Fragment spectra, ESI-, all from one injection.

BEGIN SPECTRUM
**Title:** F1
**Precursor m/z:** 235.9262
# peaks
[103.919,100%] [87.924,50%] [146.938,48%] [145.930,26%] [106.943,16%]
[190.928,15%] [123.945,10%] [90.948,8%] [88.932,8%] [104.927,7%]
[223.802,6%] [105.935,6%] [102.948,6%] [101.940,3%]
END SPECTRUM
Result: Likely inorganic or metal-containing ion. Observed at 5.1 min. CE 30.

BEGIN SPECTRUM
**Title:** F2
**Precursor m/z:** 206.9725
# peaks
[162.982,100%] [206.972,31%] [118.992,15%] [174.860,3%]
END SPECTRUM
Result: Likely inorganic or metal-containing ion. A better scan would help confirm this. Observed at 5.2 min. CE 30.

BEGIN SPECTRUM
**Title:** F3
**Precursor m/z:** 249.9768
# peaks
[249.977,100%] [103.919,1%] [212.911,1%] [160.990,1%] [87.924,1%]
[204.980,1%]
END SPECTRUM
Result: Likely inorganic or metal-containing ion. Observed at 5.2 min. CE 30.

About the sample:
Mass spectrometer: Thermo Q Exactive HF-X Orbitrap
Method: reversed phase C30, polarity switching
Run type: pooled QC
Run details: sec fraction: QC Pool; sample source: Plasma VLDL Fraction; material: Blood (plasma); chromatography: Reversed phase; Thermo Accucore C30 (150 x 2.1 mm, 2.6 µm)
Title: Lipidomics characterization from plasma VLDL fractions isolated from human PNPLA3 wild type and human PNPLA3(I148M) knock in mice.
